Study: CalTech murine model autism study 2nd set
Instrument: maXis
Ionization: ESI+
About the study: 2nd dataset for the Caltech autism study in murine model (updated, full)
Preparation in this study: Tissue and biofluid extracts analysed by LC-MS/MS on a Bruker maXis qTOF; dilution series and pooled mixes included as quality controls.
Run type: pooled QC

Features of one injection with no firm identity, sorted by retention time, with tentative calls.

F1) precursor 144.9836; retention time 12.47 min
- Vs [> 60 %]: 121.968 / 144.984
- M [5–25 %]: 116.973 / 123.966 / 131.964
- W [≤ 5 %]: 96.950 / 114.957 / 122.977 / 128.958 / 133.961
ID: Reads as inorganic or metal-containing ion. Estimated probability 0.80.

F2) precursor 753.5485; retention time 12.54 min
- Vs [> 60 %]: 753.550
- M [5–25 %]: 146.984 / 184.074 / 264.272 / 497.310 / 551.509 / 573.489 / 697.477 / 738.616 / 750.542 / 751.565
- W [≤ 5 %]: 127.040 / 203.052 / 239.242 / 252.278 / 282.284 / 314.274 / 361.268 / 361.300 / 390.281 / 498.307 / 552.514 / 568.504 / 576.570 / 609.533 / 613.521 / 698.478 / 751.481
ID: Neutral losses: C6H12O6 to 573.489.

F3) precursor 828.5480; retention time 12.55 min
- Vs [> 60 %]: 828.553 [precursor]
- S [25–60 %]: 146.982 [C2H5NaO4P+] / 645.491 / 769.486 [C43H71NaO8P+ loss of C3H9N]
- M [5–25 %]: 118.082 / 264.272 [C18H34N+] / 441.249 / 479.333 / 513.244 [C27H39NaO6P+] / 623.494 / 624.511 / 646.488 / 646.936 / 756.563 / 757.548 / 758.568 / 770.482 [C42H70NNaO8P+ loss of C4H10] / 773.424 / 808.687 / 824.554 / 825.551 / 826.561
- W [≤ 5 %]: 117.075 / 549.311 / 551.491 / 646.430 / 773.510 / 774.520
ID: Best ion formula, uncertain: C46H80NNaO8P+. Likely class: Glycerophospholipids. A better scan would help confirm this. Estimated probability 0.90.

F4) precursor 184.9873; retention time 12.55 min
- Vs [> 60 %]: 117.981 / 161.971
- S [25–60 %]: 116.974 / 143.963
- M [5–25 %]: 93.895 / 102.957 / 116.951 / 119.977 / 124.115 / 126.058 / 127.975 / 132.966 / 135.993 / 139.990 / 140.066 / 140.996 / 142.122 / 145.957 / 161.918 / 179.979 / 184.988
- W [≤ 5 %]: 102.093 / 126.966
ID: Reads as inorganic or metal-containing ion. Estimated probability 0.80.

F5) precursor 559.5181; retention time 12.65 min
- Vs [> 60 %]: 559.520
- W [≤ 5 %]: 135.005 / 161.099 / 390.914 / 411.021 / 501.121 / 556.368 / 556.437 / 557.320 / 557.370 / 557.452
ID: Composition C34H68N2NaO2+; not identified further. This ion alone may not settle the call.

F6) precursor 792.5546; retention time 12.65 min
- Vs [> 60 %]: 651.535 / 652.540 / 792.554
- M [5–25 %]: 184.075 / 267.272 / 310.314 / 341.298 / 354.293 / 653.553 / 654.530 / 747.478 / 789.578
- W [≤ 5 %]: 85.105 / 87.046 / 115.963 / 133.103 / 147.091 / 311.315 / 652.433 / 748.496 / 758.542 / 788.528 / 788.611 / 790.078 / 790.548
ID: Composition C45H79NO8P+; not identified further.

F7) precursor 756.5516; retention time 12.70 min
- Vs [> 60 %]: 184.075
- M [5–25 %]: 146.984 [C4H4O4P+] / 697.481 [C39H70O8P+ loss of C3H9N] / 756.552 [precursor]
- W [≤ 5 %]: 125.002 / 185.078 / 551.503 / 754.017
ID: Likely formula C42H78NO8P ([M+H]+, ion C42H79NO8P+). Likely class: Glycerophospholipids. A better scan would help confirm this. Estimated probability 0.86.

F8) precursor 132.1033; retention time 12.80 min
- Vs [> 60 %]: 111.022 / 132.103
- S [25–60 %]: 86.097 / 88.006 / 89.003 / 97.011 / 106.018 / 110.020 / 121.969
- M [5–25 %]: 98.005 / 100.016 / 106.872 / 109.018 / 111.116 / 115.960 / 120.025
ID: Composition C6H14NO2+; not identified further. A better scan would help confirm this. Much of the strong signal is not assigned to this ion.

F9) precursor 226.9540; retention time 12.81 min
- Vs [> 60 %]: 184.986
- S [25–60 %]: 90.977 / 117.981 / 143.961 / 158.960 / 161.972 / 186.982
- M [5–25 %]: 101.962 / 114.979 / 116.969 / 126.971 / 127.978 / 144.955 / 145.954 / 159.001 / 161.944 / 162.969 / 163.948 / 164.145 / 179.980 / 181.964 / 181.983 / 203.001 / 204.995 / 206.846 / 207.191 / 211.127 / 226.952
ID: Reads as inorganic or metal-containing ion. Estimated probability 0.80.

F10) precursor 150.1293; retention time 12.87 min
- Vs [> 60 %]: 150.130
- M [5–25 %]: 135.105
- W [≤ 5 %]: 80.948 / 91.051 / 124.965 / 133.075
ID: Best ion formula, uncertain: C10H16N+. Estimated probability 0.83.

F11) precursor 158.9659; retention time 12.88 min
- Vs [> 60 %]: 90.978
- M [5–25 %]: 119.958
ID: Probably not a sample metabolite as such: salt cluster ion, C2H2O4Na3+. A better scan would help confirm this. Estimated probability 0.94.

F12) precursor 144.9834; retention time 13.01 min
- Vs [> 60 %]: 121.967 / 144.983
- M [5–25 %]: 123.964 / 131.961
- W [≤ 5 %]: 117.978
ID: Reads as inorganic or metal-containing ion. Estimated probability 0.80.

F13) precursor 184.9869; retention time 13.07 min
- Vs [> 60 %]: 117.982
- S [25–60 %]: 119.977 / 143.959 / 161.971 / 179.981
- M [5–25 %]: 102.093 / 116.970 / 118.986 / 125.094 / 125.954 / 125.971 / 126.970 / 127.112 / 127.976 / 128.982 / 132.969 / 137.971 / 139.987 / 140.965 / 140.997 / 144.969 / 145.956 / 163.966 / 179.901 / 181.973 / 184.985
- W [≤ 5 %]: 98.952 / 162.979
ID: Reads as inorganic or metal-containing ion. Estimated probability 0.80.

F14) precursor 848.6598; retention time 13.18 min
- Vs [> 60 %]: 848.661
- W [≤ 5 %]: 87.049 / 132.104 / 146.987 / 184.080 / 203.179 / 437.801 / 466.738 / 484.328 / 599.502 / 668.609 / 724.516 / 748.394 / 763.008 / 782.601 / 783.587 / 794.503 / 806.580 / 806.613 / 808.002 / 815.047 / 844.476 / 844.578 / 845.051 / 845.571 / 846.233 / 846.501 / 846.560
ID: Best ion formula, uncertain: C48H91NNaO9+. This ion alone may not settle the call.

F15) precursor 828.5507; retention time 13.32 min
- Vs [> 60 %]: 828.550 [precursor]
- S [25–60 %]: 146.984 / 264.270 / 645.486 / 824.647
- M [5–25 %]: 184.077 [C12H10NO+] / 252.268 / 265.269 / 282.284 [C18H36NO+] / 513.237 / 623.506 / 628.602 / 646.485 / 646.617 / 647.627 / 757.539 / 769.479 [C43H71NaO8P+ loss of C3H9N] / 770.480 [C42H70NNaO8P+ loss of C4H10] / 808.668 / 809.663 / 824.556 / 825.564 / 825.643
- W [≤ 5 %]: 164.993 [C2H7NaO5P+] / 441.237 / 573.488 / 629.591 / 810.668
ID: Best ion formula, uncertain: C46H80NNaO8P+. Estimated probability 0.78.

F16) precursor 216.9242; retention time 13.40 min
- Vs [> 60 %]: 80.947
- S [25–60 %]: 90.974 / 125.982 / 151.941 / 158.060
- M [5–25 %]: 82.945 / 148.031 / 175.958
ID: Probably not a sample metabolite as such: salt cluster ion, C2O2ClF3Na3+. A better scan would help confirm this. Estimated probability 0.95.

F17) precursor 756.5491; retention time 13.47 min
- Vs [> 60 %]: 184.075
- S [25–60 %]: 756.551
- M [5–25 %]: 125.001 [C2H6O4P+] / 146.983 / 551.507 [C35H67O4+] / 697.470 / 754.015
- W [≤ 5 %]: 86.100 / 185.078 / 573.475 / 691.523 / 698.477
ID: Tentatively the lipid PC 34:3 (C42H78NO8P, [M+H]+). A better scan would help confirm this. Estimated probability 0.54.

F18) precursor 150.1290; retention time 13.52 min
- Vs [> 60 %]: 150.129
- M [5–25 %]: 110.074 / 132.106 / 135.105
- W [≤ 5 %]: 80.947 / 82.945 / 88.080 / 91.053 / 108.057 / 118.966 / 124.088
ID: Composition C10H16N+; not identified further. A better scan would help confirm this.

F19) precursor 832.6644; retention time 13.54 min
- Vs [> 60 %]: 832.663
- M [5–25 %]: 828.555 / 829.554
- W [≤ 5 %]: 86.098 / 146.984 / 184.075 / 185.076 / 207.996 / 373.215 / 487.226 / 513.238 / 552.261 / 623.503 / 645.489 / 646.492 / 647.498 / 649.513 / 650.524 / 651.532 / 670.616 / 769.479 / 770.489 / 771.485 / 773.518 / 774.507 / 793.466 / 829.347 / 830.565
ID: Best ion formula, uncertain: C48H91NNaO8+.
